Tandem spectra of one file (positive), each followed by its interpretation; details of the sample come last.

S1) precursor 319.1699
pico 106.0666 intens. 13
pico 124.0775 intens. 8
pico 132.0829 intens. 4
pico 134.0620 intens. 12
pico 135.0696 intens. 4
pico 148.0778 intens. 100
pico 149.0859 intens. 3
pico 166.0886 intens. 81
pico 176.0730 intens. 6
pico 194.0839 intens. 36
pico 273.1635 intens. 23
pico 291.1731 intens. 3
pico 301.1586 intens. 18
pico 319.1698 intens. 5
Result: Mass differences fit H2O to 301.1586, CH2O2 to 273.1635. Eluted at 4.9 min.

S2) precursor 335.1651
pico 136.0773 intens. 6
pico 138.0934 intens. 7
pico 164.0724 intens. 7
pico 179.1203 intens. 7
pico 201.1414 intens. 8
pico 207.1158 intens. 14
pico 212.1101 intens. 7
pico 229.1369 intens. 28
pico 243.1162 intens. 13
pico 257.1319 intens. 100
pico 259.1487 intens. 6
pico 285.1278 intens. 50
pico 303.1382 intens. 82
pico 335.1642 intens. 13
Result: Ranked ion formulas (unconfirmed): C22H23O3+ (51% of fragment height). Under C22H23O3+: assigned ions: 303.1382 C21H19O2+, 285.1278 C21H17O+, 259.1487 C20H19+, 257.1319 C20H17+, 243.1162 C19H15+, 207.1158 C16H15+. Mass differences fit CH4O to 303.1382. Eluted at 4.9 min.

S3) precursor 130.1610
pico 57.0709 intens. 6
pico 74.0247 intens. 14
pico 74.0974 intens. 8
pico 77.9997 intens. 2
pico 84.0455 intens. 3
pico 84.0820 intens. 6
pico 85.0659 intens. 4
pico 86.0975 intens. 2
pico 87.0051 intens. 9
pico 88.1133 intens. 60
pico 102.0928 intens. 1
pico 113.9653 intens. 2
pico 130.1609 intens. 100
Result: Mass differences fit C3H6 to 88.1133, C4H8 to 74.0974. Eluted at 4.9 min.

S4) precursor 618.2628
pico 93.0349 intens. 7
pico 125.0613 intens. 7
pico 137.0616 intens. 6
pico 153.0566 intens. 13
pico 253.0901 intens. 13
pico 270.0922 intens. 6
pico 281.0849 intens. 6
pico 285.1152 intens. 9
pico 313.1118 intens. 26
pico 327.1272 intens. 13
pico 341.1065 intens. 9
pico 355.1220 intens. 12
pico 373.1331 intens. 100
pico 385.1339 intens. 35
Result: Ranked ion formulas (unconfirmed): C32H39F3N3O4S+ (100% of fragment height). Eluted at 4.9 min.

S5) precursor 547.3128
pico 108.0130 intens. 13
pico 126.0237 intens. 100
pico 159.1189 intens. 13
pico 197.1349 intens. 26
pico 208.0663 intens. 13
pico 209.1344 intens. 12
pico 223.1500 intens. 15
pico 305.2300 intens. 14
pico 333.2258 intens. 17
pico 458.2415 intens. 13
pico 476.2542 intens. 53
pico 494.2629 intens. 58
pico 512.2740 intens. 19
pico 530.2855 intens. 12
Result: Mass differences fit NH3 to 530.2855, H2O + NH3 to 512.2740. Eluted at 5.0 min.

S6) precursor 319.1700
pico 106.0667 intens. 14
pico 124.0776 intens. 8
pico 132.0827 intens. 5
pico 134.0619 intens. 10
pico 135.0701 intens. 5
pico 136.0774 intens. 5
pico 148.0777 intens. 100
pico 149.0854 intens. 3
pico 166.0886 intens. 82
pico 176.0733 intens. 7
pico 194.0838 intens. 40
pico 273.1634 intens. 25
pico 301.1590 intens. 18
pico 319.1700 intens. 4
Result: Mass differences fit H2O to 301.1590, CH2O2 to 273.1634. Eluted at 5.0 min.

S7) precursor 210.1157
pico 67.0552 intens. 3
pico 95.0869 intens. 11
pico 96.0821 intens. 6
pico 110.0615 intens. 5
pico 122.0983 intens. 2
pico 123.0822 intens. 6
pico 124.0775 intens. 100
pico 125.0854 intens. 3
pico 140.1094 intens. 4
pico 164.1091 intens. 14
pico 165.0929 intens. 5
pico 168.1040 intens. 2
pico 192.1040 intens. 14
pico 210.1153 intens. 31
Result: Mass differences fit H2O to 192.1040, CH2O2 to 164.1091. Eluted at 5.0 min.

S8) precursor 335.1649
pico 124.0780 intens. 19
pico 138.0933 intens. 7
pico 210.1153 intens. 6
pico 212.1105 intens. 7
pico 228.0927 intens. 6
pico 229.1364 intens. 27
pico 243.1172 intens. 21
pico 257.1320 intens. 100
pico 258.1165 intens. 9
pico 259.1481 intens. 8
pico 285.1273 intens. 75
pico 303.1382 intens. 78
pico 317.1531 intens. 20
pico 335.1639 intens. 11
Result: Ranked ion formulas (unconfirmed): C22H23O3+ (57% of fragment height). Under C22H23O3+: fragments: 317.1531 C22H21O2+, 303.1382 C21H19O2+, 285.1273 C21H17O+, 259.1481 C20H19+, 257.1320 C20H17+, 243.1172 C19H15+. Mass differences fit H2O to 317.1531, CH4O to 303.1382. Eluted at 5.0 min.

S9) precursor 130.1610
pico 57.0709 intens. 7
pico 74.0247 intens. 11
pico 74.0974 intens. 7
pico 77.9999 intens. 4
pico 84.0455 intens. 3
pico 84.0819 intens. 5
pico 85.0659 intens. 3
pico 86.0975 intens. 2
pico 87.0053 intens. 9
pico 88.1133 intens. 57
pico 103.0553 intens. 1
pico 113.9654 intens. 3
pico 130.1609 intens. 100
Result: Mass differences fit C3H6 to 88.1133, C4H8 to 74.0974. Eluted at 5.0 min.

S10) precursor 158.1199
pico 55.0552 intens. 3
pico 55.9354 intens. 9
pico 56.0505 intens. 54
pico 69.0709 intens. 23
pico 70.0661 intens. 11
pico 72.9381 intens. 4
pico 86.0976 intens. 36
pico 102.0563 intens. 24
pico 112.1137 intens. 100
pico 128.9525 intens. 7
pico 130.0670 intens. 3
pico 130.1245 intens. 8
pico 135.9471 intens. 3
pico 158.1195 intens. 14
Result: Mass differences fit CH2O2 to 112.1137, C4H8 to 102.0563. Eluted at 5.0 min.

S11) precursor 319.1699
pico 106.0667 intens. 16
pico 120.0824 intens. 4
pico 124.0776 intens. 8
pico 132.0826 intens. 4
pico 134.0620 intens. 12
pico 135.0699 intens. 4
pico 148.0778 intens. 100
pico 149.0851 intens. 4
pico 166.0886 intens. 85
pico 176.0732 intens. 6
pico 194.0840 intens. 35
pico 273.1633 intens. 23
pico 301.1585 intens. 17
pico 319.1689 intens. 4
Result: Best ion formula, uncertain: C14H27N2O4S+. This scan alone may not settle the call. Eluted at 5.0 min.
Assigned peaks: 319.1689 C14H27N2O4S+ precursor; 301.1585 C14H25N2O3S+ (loss of H2O); 273.1633 C13H25N2O2S+ (loss of CH2O2); 194.0840 C7H16NO3S+; 176.0732 C7H14NO2S+; 166.0886 C6H16NO2S+
Possible structures for C14H26N2O4S [M+H]+ (probability): COC(=O)C(CC(C)C)NC(=O)C(CCSC)NC(C)=O (in silico) (11%); other (89%)

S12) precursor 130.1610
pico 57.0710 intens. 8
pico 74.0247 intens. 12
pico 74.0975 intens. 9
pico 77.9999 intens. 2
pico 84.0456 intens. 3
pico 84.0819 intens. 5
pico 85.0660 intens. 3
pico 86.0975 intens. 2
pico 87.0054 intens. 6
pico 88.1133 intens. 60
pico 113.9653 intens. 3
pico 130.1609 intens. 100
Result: Mass differences fit C3H6 to 88.1133, C4H8 to 74.0975. Eluted at 5.0 min.

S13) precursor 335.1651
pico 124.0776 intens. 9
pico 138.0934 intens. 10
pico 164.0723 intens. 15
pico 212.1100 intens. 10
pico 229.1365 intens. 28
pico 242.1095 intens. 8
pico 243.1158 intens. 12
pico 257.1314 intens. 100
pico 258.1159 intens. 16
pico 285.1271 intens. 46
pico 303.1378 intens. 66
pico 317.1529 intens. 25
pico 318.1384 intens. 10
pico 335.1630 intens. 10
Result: Ranked ion formulas (unconfirmed): C22H23O3+ (49% of fragment height). Under C22H23O3+: assigned ions: 317.1529 C22H21O2+, 303.1378 C21H19O2+, 285.1271 C21H17O+, 257.1314 C20H17+, 243.1158 C19H15+. Mass differences fit CH4O to 303.1378. Eluted at 5.0 min.

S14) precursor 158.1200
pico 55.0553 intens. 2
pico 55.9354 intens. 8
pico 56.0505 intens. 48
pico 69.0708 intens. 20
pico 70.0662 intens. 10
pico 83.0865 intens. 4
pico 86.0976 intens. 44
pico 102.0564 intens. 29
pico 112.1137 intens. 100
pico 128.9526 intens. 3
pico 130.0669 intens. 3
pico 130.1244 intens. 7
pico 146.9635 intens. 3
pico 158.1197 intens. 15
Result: Mass differences fit CH2O2 to 112.1137, C4H8 to 102.0564. Eluted at 5.1 min.

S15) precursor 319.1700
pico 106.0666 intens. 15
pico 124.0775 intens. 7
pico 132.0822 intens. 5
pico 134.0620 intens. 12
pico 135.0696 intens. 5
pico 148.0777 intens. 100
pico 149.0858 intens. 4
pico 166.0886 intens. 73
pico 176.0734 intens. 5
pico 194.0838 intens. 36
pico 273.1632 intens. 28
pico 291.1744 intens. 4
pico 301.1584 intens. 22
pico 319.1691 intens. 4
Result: Best ion formula, uncertain: C14H27N2O4S+. This scan alone may not settle the call. Eluted at 5.1 min.
Assigned peaks: 319.1691 C14H27N2O4S+ precursor; 301.1584 C14H25N2O3S+ (loss of H2O); 273.1632 C13H25N2O2S+ (loss of CH2O2); 194.0838 C7H16NO3S+; 176.0734 C7H14NO2S+; 166.0886 C6H16NO2S+
Possible structures for C14H26N2O4S [M+H]+ (probability): COC(=O)C(CC(C)C)NC(=O)C(CCSC)NC(C)=O (in silico) (11%); other (89%)

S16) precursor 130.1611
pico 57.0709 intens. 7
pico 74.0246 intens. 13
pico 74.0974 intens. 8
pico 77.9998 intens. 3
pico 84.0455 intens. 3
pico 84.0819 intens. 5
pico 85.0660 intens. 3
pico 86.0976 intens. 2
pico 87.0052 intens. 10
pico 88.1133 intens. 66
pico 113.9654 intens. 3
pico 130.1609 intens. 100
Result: Mass differences fit C3H6 to 88.1133, C4H8 to 74.0974. Eluted at 5.1 min.

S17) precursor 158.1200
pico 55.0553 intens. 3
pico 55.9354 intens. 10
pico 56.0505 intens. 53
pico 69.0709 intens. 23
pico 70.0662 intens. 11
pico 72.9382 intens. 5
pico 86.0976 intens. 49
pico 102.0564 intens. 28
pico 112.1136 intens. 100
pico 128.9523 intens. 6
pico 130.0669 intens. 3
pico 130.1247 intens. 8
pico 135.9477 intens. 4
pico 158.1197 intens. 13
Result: Mass differences fit CH2O2 to 112.1136, C4H8 to 102.0564. Eluted at 5.1 min.

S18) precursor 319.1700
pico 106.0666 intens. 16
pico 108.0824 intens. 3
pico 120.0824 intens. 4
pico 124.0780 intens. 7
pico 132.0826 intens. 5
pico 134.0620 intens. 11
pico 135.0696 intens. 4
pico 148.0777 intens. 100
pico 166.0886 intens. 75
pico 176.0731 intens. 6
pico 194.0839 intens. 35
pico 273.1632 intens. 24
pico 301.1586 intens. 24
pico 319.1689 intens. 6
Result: Best ion formula, uncertain: C14H27N2O4S+. This scan alone may not settle the call. Eluted at 5.1 min.
Assigned peaks: 319.1689 C14H27N2O4S+ precursor; 301.1586 C14H25N2O3S+ (loss of H2O); 273.1632 C13H25N2O2S+ (loss of CH2O2); 194.0839 C7H16NO3S+; 176.0731 C7H14NO2S+; 166.0886 C6H16NO2S+
Possible structures for C14H26N2O4S [M+H]+ (probability): COC(=O)C(CC(C)C)NC(=O)C(CCSC)NC(C)=O (in silico) (13%); other (87%)

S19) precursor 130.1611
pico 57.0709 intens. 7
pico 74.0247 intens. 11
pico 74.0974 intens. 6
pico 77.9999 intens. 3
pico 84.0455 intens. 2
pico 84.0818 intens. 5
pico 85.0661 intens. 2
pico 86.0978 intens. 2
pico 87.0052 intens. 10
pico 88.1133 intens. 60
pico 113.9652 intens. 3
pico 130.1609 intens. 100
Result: Mass differences fit C3H6 to 88.1133, C4H8 to 74.0974. Eluted at 5.2 min.

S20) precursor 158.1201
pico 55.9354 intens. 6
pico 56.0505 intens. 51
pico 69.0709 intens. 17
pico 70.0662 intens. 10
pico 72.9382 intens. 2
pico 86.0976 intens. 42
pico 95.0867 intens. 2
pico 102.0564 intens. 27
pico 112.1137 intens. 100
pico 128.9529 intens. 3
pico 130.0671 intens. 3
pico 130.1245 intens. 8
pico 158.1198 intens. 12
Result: Mass differences fit CH2O2 to 112.1137, C4H8 to 102.0564. Eluted at 5.2 min.

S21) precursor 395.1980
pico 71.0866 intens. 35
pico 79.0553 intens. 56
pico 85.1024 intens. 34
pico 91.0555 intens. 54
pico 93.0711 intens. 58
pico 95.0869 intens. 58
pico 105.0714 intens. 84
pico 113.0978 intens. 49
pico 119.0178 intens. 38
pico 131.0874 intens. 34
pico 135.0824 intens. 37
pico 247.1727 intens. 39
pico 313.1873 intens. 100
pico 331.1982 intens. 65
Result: Best ion formula, uncertain: C23H27N2O4+. This scan alone may not settle the call. Some main peaks are unassigned, so the spectrum may be mixed. Eluted at 5.2 min.

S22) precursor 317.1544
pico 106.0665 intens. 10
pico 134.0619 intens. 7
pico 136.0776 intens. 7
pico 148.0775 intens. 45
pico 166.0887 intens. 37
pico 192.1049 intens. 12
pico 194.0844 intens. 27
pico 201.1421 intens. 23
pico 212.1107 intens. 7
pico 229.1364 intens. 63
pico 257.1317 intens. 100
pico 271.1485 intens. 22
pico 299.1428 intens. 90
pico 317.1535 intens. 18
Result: Mass differences fit H2O to 299.1428, CH2O2 to 271.1485. Eluted at 5.2 min.

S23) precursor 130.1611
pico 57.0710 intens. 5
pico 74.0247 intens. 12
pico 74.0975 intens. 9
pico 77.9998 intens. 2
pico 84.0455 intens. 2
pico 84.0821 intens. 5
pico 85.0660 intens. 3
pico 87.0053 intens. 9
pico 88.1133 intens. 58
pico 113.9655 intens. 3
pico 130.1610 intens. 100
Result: Mass differences fit C3H6 to 88.1133, C4H8 to 74.0975. Eluted at 5.2 min.

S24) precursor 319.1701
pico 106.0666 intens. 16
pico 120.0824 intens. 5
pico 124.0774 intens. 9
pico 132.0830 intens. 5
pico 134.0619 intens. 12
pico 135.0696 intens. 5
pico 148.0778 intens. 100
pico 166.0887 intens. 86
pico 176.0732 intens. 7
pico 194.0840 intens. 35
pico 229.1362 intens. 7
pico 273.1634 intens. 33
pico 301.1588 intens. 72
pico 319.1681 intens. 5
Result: C14H27N2O4S+; most likely C14H26N2O4S as [M+H]+. No structure assigned. This scan alone may not settle the call. Eluted at 5.3 min.
Assigned peaks: 319.1681 C14H27N2O4S+ precursor; 301.1588 C14H25N2O3S+ (loss of H2O); 273.1634 C13H25N2O2S+ (loss of CH2O2); 229.1362 C11H21N2OS+ (loss of C3H6O3); 194.0840 C7H16NO3S+; 176.0732 C7H14NO2S+; 166.0887 C6H16NO2S+
Possible structures for C14H26N2O4S [M+H]+ (probability): COC(=O)C(CC(C)C)NC(=O)C(CCSC)NC(C)=O (in silico) (16%); other (84%)

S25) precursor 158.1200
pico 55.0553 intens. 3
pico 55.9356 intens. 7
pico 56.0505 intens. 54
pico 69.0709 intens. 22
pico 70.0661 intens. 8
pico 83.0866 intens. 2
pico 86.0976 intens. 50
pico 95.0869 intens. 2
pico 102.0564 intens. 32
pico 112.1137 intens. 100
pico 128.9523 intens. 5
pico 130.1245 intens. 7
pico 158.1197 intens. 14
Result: Mass differences fit CH2O2 to 112.1137, C4H8 to 102.0564. Eluted at 5.3 min.

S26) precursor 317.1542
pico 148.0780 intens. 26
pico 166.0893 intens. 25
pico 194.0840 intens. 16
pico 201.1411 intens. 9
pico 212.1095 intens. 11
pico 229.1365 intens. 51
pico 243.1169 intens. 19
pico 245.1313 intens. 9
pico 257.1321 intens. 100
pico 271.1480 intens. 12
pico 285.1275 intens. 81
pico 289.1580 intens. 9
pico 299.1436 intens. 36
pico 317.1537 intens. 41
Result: Mass differences fit H2O to 299.1436, CH4O to 285.1275, CH2O2 to 271.1480, C2H4O2 to 257.1321. Eluted at 5.3 min.

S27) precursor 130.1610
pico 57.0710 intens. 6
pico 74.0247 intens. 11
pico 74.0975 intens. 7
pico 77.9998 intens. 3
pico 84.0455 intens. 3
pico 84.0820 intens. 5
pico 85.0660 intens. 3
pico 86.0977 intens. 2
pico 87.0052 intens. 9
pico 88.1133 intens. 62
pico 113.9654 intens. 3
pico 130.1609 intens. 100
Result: Mass differences fit C3H6 to 88.1133, C4H8 to 74.0975. Eluted at 5.3 min.

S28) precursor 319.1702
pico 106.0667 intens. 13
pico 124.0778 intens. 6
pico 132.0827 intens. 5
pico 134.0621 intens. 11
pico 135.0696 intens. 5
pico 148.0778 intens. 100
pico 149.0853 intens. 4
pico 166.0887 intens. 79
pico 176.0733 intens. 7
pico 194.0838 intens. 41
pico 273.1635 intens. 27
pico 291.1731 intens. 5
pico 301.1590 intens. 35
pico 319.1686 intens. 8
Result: Mass differences fit H2O to 301.1590, CH2O2 to 273.1635. Eluted at 5.3 min.

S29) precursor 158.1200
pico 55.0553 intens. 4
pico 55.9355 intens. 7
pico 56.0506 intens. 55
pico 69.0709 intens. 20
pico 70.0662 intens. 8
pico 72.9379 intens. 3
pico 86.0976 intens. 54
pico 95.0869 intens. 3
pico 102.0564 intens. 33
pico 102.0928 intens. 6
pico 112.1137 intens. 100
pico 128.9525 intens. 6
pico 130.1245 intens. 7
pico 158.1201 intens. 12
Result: Mass differences fit CH2O2 to 112.1137, C4H8 to 102.0564. Eluted at 5.3 min.

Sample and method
Source: Mus musculus
Acquired on: Q Exactive
Project: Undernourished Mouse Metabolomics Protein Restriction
